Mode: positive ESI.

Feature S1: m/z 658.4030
- top [50-100%]: 387.2730 [C21H39O6+]
- high [15-50%]: 369.2611, 388.2755
- mid [4-15%]: 109.0261, 370.2646
- low [0-4%]: 97.0251, 109.0972, 317.2645, 389.2799, 443.3021, 461.3096
Identity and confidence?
Ion formula probably C30H60NO14+. It comes off at 20.1 min.

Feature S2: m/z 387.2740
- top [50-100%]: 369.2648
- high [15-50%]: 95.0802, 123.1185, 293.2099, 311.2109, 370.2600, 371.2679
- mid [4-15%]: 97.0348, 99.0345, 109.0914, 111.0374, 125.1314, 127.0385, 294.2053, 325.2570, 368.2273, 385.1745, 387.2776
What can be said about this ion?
Low-mass fragments fit 127.0385 C6H7O3+, 125.1314 C9H17+. No formula scored well. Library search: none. It comes off at 20.1 min.

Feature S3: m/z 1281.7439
- top [50-100%]: 387.2734 [C21H39O6+], 479.3179 [C24H47O9+]
- high [15-50%]: 369.2621 [C21H37O5+], 388.2798, 480.3218, 641.3741
- mid [4-15%]: 145.0498 [C6H9O4+], 370.2624, 461.3130, 481.3266, 549.3288, 642.3812, 803.4348, 865.5798 [C45H85O15+], 866.5866
- low [0-4%]: 97.0275, 127.0386, 443.2970
Identity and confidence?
C60H113O28+; most likely C30H56O14 as [2M+H]+. No structure assigned. This ion alone may not settle the call. It comes off at 20.2 min.

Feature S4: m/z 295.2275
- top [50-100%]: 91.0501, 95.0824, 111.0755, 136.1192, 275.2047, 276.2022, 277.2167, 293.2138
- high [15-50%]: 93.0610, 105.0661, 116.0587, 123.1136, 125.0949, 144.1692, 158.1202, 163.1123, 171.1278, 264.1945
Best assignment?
Ion formula probably C18H31O3+. Much of the strong signal is not assigned to this ion. It comes off at 20.2 min.

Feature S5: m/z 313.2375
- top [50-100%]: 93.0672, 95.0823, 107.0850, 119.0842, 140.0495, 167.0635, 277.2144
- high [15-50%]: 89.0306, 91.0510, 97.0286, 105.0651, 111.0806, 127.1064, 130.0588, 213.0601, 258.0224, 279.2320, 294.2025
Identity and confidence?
C18H33O4+; most likely C18H32O4 as [M+H]+. No structure assigned. It comes off at 20.2 min.

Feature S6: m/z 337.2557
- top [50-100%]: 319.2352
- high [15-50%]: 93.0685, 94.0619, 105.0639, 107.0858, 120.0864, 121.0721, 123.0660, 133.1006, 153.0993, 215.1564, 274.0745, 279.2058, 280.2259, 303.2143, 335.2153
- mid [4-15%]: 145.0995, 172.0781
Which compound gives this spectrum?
Low-mass fragments fit 133.1006 C10H13+, 107.0858 C8H11+. No formula scored well. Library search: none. It comes off at 20.6 min.

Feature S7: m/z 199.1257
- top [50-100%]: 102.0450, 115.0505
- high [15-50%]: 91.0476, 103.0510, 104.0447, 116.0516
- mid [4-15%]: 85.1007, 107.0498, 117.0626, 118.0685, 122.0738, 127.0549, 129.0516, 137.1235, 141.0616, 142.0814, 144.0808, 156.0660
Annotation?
Low-mass fragments fit 85.1007 C6H13+. No formula scored well. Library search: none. It comes off at 20.8 min.

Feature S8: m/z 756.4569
- top [50-100%]: 397.3072 [C27H41O2+]
- high [15-50%]: 398.3100, 415.3151
- mid [4-15%]: 283.2365, 333.2052 [C20H29O4+], 335.2126, 337.2229, 379.2984 [C27H39O+], 399.3096, 408.2995, 416.3208, 443.3085, 444.3170
- low [0-4%]: 97.0260, 285.2207, 413.2575, 417.3239, 473.3032
Best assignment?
C39H66NO13+; most likely C39H62O13 as [M+NH4]+. No structure assigned. This scan alone may not settle the call. It comes off at 20.9 min.
Candidates for C39H62O13 [M+NH4]+, with the chance of each: Melongoside F, CC1CCC2(OC1)OC1CC3C4CC=C5CC(OC6OC(CO)C(O)C(O)C6OC6OC(CO)C(O)C(O)C6O)CCC5(C)C4CCC3(C)C1C2C, p=21% | Funkioside C, CC1CCC2(OC1)OC1CC3C4CC=C5CC(OC6OC(CO)C(OC7OC(CO)C(O)C(O)C7O)C(O)C6O)CCC5(C)C4CCC3(C)C1C2C, p=13% | CC1CCC2(OC1)OC1CC3C4CC=C5CC(OC6OC(CO)C(O)C(OC7OC(CO)C(O)C(O)C7O)C6O)CCC5(C)C4CCC3(C)C1C2C, p=8% | not listed, p=58%

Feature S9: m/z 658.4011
- top [50-100%]: 299.2557 [C18H35O3+], 317.2669 [C18H37O4+]
- high [15-50%]: 300.2596, 318.2710
- mid [4-15%]: 95.0829, 109.1007 [C8H13+]
- low [0-4%]: 111.1109, 127.0362, 319.2648, 325.1103
Best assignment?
Ion formula probably C30H60NO14+. It comes off at 20.9 min.

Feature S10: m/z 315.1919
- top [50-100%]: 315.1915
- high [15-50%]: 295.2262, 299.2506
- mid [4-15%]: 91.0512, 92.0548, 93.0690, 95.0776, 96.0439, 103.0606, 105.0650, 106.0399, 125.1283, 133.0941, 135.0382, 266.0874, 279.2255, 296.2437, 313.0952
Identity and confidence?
Low-mass fragments fit 105.0650 C3H9N2O2+, 96.0439 C5H6NO+, 93.0690 C7H9+. No formula scored well. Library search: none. It comes off at 20.9 min.

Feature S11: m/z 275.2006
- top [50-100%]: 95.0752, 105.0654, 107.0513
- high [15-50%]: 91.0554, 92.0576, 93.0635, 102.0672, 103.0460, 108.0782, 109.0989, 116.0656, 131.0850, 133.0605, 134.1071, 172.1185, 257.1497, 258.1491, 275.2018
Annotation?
Low-mass fragments fit 131.0850 C10H11+. No formula scored well. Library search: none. It comes off at 20.9 min.

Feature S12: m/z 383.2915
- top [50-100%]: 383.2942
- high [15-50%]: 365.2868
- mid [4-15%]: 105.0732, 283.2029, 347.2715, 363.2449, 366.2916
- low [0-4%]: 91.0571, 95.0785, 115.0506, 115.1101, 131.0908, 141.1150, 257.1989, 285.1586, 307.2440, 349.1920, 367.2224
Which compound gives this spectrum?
No formula scored well. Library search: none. It comes off at 21.0 min.

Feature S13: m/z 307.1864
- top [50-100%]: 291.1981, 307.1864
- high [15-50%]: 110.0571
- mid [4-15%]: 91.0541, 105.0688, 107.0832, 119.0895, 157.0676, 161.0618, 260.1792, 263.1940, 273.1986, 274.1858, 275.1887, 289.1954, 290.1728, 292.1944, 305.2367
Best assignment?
Low-mass fragments fit 105.0688 C8H9+, 91.0541 C7H7+. No formula scored well. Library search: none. It comes off at 21.2 min.

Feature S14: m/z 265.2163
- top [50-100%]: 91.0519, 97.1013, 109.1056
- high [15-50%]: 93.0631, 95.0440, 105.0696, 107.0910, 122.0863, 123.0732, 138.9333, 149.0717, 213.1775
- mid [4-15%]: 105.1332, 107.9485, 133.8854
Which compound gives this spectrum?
Low-mass fragments fit 105.0696 C8H9+, 97.1013 C7H13+. No formula scored well. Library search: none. It comes off at 21.6 min.

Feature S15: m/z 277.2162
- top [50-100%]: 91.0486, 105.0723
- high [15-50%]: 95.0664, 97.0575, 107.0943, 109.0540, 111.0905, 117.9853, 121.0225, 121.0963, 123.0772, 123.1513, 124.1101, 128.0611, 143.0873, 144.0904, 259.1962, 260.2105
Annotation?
No formula scored well. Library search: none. It comes off at 21.6 min.

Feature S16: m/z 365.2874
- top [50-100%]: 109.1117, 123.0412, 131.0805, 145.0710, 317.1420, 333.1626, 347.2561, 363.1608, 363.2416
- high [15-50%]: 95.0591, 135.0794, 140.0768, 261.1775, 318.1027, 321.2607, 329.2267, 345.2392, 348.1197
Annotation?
Low-mass fragments fit 131.0805 C5H11N2O2+, 95.0591 C5H7N2+. No formula scored well. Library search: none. It comes off at 21.8 min.

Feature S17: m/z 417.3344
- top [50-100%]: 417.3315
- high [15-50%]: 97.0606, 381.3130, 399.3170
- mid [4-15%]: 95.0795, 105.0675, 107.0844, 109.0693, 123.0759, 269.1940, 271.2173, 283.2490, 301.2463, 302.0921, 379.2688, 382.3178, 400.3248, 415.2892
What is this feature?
Low-mass fragments fit 107.0844 C8H11+. No formula scored well. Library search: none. It comes off at 21.8 min.

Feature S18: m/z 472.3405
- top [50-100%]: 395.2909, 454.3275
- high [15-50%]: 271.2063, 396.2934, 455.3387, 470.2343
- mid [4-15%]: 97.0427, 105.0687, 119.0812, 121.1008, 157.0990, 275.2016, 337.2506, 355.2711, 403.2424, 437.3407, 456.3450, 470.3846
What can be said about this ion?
Mass differences fit H2O to 454.3275. Formula candidates: C29H46NO4+ (score 0.77, explains 54%). If C29H46NO4+: fragments: 454.3275 C29H44NO3+, 395.2909 C27H39O2+, 337.2506 C24H33O+, 121.1008 C9H13+, 105.0687 C8H9+. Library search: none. It comes off at 21.9 min.

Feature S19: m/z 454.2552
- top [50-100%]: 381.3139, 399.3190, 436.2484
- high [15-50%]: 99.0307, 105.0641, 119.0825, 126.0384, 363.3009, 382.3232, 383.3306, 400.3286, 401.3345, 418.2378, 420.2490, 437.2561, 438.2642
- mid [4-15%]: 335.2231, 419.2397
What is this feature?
No formula scored well. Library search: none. It comes off at 22.0 min.

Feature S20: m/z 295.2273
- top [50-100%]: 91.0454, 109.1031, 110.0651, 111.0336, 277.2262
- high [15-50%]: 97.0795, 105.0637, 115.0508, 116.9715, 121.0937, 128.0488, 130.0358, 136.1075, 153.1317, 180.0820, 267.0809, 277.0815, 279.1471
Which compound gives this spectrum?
No formula scored well. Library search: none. It comes off at 22.1 min.

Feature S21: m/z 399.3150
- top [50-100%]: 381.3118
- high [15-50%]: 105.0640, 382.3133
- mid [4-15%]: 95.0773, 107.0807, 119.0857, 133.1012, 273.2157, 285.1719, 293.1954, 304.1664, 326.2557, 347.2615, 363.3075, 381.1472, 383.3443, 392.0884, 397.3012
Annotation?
Low-mass fragments fit 133.1012 C10H13+, 119.0857 C9H11+, 107.0807 C3H11N2O2+. No formula scored well. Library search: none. It comes off at 22.1 min.

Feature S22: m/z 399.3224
- top [50-100%]: 381.3097 [C22H41N2O3+ (H2O lost)]
- mid [4-15%]: 94.0313, 99.0723, 107.0833, 119.0792, 133.1020, 271.1983, 287.2169, 309.2484, 363.2979 [C22H39N2O2+ (2 H2O lost)], 364.3066, 382.3093, 383.3032, 397.2762, 399.3238 [precursor]
- low [0-4%]: 118.0569, 282.1179, 316.1057
What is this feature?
C22H43N2O4+; most likely C22H42N2O4 as [M+H]+. No structure assigned. It comes off at 22.1 min.

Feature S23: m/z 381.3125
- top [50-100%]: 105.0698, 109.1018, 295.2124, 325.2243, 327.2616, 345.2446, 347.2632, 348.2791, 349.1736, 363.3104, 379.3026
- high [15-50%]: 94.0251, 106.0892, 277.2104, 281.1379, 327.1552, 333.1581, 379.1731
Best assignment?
Ion formula probably C22H41N2O3+. This ion alone may not settle the call. Much of the strong signal is not assigned to this ion. It comes off at 22.1 min.

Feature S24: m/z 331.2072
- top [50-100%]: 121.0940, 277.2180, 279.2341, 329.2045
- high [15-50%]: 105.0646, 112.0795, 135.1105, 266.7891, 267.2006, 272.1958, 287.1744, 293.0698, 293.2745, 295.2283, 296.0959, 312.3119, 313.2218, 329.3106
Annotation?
Mass differences fit HCl to 295.2283. Low-mass fragments fit 105.0646 C3H9N2O2+. No formula scored well. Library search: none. It comes off at 22.2 min.

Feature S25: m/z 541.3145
- top [50-100%]: 421.2734 [C28H37O3+ (C2H9NaO4 lost)], 481.2893 [C28H42NaO5+ (C2H4O2 lost)]
- high [15-50%]: 365.2086 [C22H30NaO3+ (C8H16O4 lost)], 422.2750
- mid [4-15%]: 107.0859 [C8H11+], 145.1036, 366.1955, 373.2540 [C18H38NaO6+ (C12H8O lost)], 385.2368 [C24H33O4+ (C6H13NaO3 lost)], 403.3233, 404.2695 [C28H36O2+•], 423.2798, 425.2300 [C24H34NaO5+ (C6H12O2 lost)], 449.2716, 463.2850, 482.2913, 539.2827, 541.3154 [precursor]
Which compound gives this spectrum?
C30H46NaO7+; most likely C30H46O7 as [M+Na]+. No structure assigned. It comes off at 22.3 min.
Candidates for C30H46O7 [M+Na]+, with the chance of each: COC(=O)CCC(C)C1CCC2C3C(OC(C)=O)CC4CC(=O)C(C)CC4(C)C3CC(OC(C)=O)C12C, p=38% | not listed, p=62%

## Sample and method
Organism or sample type: Microbacteriaceae
Instrument: micrOTOF-Q II
Setting: marine, Antarctica
Extract: ethyl acetate
Material: bacterial culture extract
Medium: A1 liquid medium
Method: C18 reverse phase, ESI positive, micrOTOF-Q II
Insecticidal activity class: C
Study: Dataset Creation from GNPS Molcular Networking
